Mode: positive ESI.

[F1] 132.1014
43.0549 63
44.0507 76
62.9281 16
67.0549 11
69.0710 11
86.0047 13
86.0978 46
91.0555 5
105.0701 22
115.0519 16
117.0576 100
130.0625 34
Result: Main product ions: 86.0978 C5H12N+, 69.0710 C5H9+, 44.0507 C2H6N+, 43.0549 C3H7+. [M+H]+ of C6H13NO2; probably Leucine, CC(C)CC(N)C(=O)O or a near isomer. Confidence 0.77.
Structure candidates for C6H13NO2 [M+H]+, most likely first: 77% Leucine, CC(C)CC(N)C(=O)O | 23% not listed

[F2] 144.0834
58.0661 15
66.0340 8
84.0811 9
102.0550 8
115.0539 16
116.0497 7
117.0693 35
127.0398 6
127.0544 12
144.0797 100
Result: Fragments with one fitting formula: 84.0811 C5H10N+, 58.0661 C3H8N+. Commonly read as 84.0811 (lysine or pipecolate immonium), though other structures fit.

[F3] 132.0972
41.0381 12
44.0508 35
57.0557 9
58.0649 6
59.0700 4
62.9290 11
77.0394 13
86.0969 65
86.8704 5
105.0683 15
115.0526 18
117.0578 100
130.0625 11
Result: No confident match or formula.

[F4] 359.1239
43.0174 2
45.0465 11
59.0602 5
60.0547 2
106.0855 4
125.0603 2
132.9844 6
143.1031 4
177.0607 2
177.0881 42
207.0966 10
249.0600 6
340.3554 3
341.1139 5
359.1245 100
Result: Mass differences fit H2O to 341.1139. Fragments with one fitting formula: 106.0855 C4H12NO2+, 59.0602 C2H7N2+.

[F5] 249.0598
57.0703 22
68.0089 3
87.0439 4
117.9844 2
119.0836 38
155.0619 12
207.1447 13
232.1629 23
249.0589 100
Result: Fragments with one fitting formula: 87.0439 C4H7O2+, 57.0703 C4H9+.

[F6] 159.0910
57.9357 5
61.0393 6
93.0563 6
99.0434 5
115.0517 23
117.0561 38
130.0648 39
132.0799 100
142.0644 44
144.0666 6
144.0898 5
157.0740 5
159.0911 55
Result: Fragment formulas: 142.0644 C10H8N+, 132.0799 C9H10N+, 130.0648 C9H8N+. C10H11N2+; most likely C10H10N2 as [M+H]+. No structure assigned. Confidence 0.79.
Structure candidates for C10H10N2 [M+H]+, most likely first: 15% 1,2,3,4-tetrahydropyrrolo[2,3-b]indole, c1ccc2c3c([nH]c2c1)NCC3 | 85% not listed

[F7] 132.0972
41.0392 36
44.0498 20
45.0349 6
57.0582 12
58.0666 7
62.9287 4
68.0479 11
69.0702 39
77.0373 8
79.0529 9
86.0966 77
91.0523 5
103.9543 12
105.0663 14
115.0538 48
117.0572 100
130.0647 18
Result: Unassigned.

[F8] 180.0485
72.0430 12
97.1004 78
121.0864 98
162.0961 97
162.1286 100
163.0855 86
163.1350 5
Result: Fragments with one fitting formula: 72.0430 C3H6NO+.

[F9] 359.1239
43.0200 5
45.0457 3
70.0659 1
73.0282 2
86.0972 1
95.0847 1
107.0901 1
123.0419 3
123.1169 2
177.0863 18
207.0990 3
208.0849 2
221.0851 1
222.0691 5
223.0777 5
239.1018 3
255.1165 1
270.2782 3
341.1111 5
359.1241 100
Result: Fragments with one fitting formula: 123.1169 C9H15+, 86.0972 C5H12N+, 73.0282 C3H5O2+, 70.0659 C4H8N+.

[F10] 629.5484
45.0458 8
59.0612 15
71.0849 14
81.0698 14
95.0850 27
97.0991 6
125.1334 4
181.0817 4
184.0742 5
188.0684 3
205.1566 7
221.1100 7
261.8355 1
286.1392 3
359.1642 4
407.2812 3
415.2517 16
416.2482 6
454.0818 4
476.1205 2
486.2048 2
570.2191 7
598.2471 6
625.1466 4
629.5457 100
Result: Fragments with one fitting formula: 125.1334 C9H17+, 71.0849 C5H11+, 59.0612 C2H7N2+.

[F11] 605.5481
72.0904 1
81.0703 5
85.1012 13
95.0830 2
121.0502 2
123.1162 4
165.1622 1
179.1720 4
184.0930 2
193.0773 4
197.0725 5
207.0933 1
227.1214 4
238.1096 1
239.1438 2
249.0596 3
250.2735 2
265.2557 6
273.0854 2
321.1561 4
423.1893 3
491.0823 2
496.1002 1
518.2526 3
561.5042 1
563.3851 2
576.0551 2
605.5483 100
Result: Fragments with one fitting formula: 85.1012 C6H13+, 81.0703 C6H9+.

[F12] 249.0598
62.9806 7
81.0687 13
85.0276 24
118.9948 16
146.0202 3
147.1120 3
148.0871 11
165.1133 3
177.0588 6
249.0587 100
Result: Tentative formulas, best first: C10H17O3S2+ (score 0.40, explains 75%).

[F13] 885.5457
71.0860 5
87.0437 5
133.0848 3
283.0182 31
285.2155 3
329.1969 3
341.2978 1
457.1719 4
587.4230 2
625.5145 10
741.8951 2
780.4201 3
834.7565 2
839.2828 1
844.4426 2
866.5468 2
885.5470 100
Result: Fragments: 87.0437 C4H7O2+, 71.0860 C5H11+. C45H83NaO13P+; most likely C45H83O13P as [M+Na]+. No structure assigned. Confidence 0.77.

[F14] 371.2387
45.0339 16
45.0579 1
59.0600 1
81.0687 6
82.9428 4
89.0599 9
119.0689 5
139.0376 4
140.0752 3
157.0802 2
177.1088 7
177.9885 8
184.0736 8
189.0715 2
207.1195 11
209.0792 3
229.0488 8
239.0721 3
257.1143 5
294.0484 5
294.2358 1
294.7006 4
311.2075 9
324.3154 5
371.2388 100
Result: Fragments with one fitting formula: 119.0689 C5H11O3+, 89.0599 C4H9O2+, 59.0600 C2H7N2+, 45.0339 C2H5O+. Commonly read as 89.0599 (polyethylene glycol unit), though other structures fit.

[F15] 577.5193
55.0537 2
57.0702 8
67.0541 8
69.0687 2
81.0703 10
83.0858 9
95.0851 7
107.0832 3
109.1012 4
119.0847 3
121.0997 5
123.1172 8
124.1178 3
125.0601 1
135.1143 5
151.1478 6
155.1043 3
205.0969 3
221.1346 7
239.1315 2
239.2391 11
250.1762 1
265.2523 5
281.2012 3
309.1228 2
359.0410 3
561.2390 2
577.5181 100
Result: Fragments: 239.2391 C16H31O+, 123.1172 C9H15+, 83.0858 C6H11+, 81.0703 C6H9+, 67.0541 C5H7+, 57.0702 C4H9+. Tentative composition C37H69O4+. Confidence 0.80.

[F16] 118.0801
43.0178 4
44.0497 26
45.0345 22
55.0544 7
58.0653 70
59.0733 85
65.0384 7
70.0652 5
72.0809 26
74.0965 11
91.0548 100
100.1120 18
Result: Fragments with one fitting formula: 91.0548 C7H7+. Commonly read as 91.0548 (benzyl or tropylium), though other structures fit.

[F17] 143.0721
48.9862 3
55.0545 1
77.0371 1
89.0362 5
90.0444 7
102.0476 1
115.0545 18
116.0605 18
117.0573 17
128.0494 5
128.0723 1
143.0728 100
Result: Mass differences fit HCN to 116.0605. Fragments with one fitting formula: 115.0545 C9H7+, 55.0545 C4H7+.

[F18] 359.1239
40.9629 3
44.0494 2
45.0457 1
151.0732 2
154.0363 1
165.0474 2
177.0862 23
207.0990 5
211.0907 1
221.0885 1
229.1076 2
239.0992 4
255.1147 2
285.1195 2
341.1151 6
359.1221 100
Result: Tentative formulas, best first: C15H23N2O6S+ (score 0.28, explains 87%). Mass differences fit H2O to 341.1151. Fragments with one fitting formula: 44.0494 C2H6N+.

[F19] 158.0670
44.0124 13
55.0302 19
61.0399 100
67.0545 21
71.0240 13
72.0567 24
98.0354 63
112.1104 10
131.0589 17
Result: Tentative composition C4H8N5O2+. This spectrum alone may not be enough to confirm it. Confidence 0.77.
Structure candidates for C4H7N5O2 [M+H]+, most likely first: 7% NC(=O)NC1N=CNC(=O)N1 (in silico) | 3% NC(=O)NC1NC(=O)N=C1N (in silico) | 90% not listed

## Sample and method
Species: Homo sapiens
Instrument: 6545 Q-TOF LC/MS
Project: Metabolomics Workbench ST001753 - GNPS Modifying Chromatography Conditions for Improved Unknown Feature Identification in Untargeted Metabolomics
